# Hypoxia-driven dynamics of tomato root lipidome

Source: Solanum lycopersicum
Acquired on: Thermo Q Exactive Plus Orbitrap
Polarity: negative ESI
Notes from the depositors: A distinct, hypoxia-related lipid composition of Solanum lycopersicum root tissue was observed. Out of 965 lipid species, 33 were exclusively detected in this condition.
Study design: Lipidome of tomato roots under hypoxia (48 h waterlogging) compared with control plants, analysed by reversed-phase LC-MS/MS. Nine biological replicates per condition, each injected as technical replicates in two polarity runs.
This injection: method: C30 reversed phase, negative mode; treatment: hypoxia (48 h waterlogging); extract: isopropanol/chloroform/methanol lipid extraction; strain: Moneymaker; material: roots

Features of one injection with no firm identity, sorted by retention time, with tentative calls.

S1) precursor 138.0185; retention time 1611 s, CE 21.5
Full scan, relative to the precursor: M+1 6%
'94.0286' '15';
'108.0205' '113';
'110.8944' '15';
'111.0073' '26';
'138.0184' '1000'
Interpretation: Reads as inorganic or metal-containing ion. A better scan would help confirm this. Estimated probability 0.78.

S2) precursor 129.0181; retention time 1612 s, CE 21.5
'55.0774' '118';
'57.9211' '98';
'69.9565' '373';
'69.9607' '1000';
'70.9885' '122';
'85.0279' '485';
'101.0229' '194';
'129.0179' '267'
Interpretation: Reads as inorganic or metal-containing ion. A better scan would help confirm this. Estimated probability 0.78. The spectrum may be mixed.

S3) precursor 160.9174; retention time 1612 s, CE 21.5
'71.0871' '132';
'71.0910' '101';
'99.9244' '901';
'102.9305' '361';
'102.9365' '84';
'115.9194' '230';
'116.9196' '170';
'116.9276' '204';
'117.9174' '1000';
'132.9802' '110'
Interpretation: Reads as inorganic or metal-containing ion. Estimated probability 0.80. The spectrum may be mixed.

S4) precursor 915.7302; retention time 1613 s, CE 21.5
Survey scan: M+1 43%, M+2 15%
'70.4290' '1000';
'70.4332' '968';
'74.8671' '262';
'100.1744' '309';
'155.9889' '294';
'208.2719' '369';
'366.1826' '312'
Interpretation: Tentative composition C56H99O9-. A better scan would help confirm this. Some main peaks are unassigned, so the spectrum may be mixed.

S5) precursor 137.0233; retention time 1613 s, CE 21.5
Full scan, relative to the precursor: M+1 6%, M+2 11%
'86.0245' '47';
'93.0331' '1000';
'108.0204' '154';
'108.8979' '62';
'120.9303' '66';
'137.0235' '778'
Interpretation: Reads as inorganic or metal-containing ion. A better scan would help confirm this. Estimated probability 0.78.

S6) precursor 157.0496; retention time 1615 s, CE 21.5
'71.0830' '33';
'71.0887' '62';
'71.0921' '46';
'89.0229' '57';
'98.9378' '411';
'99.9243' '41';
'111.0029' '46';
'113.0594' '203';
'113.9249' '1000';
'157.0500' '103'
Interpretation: Reads as inorganic or metal-containing ion. Estimated probability 0.80. The spectrum may be mixed.

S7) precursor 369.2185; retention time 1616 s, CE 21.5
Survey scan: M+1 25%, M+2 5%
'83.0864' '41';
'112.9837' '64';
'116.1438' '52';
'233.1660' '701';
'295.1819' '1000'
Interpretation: Tentative composition C22H29N2O3-. A better scan would help confirm this. Estimated probability 0.80.
Annotated peaks: 83.0864 C6H11- | 116.1438 C7H18N- | 233.1660 C14H21N2O- | 295.1819 C19H23N2O- loss of C3H6O2

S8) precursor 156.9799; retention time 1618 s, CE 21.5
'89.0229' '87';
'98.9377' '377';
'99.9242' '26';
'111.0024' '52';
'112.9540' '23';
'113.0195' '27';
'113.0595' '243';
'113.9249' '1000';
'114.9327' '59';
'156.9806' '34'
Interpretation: Reads as inorganic or metal-containing ion. Estimated probability 0.80. The spectrum may be mixed.

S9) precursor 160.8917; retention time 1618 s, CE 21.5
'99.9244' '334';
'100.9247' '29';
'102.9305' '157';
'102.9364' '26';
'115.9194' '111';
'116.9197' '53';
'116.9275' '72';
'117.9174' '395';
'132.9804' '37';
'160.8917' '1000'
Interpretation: Reads as inorganic or metal-containing ion. Estimated probability 0.80. The spectrum may be mixed.

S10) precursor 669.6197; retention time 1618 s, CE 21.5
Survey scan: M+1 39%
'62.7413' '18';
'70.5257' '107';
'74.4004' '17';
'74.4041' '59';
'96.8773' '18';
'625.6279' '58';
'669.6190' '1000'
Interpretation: Tentative composition C45H81O3-. A better scan would help confirm this.

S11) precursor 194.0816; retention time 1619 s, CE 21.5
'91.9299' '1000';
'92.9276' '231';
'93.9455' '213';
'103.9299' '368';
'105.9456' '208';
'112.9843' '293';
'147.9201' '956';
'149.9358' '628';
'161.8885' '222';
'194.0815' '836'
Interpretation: Reads as inorganic or metal-containing ion. Estimated probability 0.80. The spectrum may be mixed.

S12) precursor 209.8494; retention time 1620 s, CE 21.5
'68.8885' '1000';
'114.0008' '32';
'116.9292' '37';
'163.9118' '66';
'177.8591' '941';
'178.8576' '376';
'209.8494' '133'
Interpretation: Reads as inorganic or metal-containing ion. A better scan would help confirm this. Estimated probability 0.78.

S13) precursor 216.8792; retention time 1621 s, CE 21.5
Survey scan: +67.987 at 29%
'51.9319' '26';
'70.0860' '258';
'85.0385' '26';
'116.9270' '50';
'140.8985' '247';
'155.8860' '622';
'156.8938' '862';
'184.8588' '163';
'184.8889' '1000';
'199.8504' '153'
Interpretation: Reads as inorganic or metal-containing ion. Estimated probability 0.80.

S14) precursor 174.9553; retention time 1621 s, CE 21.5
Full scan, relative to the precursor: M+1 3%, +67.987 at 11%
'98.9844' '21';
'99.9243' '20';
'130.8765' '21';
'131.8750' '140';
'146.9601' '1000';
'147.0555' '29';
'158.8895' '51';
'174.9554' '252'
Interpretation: Reads as inorganic or metal-containing ion. Estimated probability 0.80.

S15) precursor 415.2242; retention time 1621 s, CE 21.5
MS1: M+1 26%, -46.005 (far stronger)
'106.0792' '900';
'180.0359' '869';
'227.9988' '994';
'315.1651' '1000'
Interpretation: Tentative composition C23H31N2O5-.

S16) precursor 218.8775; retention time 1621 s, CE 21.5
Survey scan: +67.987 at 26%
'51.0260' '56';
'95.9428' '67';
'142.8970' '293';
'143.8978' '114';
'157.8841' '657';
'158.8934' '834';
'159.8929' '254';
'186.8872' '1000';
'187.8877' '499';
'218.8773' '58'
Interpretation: Reads as inorganic or metal-containing ion. Estimated probability 0.80.

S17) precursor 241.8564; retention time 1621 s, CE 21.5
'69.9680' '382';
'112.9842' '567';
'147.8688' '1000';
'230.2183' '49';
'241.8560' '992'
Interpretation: Reads as inorganic or metal-containing ion. Estimated probability 0.80.

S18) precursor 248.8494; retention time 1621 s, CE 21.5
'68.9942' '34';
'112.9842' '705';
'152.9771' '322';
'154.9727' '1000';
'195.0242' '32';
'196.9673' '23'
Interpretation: Reads as inorganic or metal-containing ion. Estimated probability 0.80. The spectrum may be mixed.

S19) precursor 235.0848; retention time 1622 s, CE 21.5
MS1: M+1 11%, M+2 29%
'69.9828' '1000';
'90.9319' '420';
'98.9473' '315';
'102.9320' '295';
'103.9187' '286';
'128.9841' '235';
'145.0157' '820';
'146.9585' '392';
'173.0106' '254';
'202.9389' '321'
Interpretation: Reads as inorganic or metal-containing ion. A better scan would help confirm this. Estimated probability 0.78.

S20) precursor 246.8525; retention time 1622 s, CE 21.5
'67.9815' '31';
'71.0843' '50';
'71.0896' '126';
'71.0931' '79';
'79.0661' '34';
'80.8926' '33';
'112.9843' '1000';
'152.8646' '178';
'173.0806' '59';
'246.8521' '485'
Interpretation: Reads as inorganic or metal-containing ion. Estimated probability 0.80.

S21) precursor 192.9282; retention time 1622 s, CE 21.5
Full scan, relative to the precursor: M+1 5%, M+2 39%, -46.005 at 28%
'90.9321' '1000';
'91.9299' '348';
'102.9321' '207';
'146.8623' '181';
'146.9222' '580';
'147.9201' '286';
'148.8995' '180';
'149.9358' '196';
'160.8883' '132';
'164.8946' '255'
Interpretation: Reads as inorganic or metal-containing ion. Estimated probability 0.80.

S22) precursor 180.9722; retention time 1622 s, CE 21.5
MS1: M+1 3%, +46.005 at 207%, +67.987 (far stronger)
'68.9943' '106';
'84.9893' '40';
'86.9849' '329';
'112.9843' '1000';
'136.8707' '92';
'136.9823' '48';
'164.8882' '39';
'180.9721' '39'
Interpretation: Reads as inorganic or metal-containing ion. Estimated probability 0.80.

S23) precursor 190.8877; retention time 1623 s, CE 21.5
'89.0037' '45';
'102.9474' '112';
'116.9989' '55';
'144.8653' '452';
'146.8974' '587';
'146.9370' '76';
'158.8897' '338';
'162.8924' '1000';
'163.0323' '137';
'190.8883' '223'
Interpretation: Reads as inorganic or metal-containing ion. Estimated probability 0.80. The spectrum may be mixed.

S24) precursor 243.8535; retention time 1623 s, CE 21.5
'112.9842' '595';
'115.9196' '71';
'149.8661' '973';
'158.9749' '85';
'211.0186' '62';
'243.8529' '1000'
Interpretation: Reads as inorganic or metal-containing ion. Estimated probability 0.80.

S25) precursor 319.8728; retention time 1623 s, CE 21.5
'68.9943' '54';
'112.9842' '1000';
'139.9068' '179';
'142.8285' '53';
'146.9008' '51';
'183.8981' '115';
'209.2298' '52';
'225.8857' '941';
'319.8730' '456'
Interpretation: Reads as inorganic or metal-containing ion. Estimated probability 0.80.

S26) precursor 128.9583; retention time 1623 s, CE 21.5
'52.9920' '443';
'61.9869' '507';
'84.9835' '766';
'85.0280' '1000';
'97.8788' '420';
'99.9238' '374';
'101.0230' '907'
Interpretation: Reads as inorganic or metal-containing ion. A better scan would help confirm this. Estimated probability 0.78. The spectrum may be mixed.

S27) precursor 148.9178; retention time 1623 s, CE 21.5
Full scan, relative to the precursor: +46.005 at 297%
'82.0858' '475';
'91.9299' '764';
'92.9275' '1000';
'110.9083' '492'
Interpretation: Reads as inorganic or metal-containing ion. Estimated probability 0.65.

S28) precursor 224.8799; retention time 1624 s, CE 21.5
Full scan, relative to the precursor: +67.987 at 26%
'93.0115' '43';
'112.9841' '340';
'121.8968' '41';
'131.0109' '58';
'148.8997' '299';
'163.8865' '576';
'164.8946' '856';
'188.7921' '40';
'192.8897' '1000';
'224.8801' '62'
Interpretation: Reads as inorganic or metal-containing ion. Estimated probability 0.80.

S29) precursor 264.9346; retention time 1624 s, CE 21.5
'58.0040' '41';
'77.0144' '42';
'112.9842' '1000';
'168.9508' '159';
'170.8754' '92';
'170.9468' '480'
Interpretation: Reads as inorganic or metal-containing ion. Estimated probability 0.80.

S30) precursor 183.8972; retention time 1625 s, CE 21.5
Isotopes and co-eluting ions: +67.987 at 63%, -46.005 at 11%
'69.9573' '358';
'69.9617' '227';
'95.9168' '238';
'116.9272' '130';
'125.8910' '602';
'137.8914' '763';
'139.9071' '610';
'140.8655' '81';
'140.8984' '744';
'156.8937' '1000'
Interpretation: Reads as inorganic or metal-containing ion. Estimated probability 0.80.

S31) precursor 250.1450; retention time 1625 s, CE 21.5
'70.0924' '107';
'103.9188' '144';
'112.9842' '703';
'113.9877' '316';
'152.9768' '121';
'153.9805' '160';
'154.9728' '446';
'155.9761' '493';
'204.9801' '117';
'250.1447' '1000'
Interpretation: Reads as inorganic or metal-containing ion. Estimated probability 0.80. The spectrum may be mixed.

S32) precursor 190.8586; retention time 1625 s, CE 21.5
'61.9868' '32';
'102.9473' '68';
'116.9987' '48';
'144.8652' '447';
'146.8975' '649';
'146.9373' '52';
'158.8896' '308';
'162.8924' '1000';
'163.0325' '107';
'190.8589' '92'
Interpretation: Reads as inorganic or metal-containing ion. Estimated probability 0.80. The spectrum may be mixed.

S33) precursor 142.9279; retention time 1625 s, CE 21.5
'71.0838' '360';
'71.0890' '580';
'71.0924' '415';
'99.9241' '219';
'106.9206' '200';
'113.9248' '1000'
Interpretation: Reads as inorganic or metal-containing ion. A better scan would help confirm this. Estimated probability 0.78. The spectrum may be mixed.

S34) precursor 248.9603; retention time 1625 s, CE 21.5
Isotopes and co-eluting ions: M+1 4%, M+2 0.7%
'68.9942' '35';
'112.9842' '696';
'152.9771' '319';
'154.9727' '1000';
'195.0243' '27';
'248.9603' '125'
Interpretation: Reads as inorganic or metal-containing ion. Estimated probability 0.80.
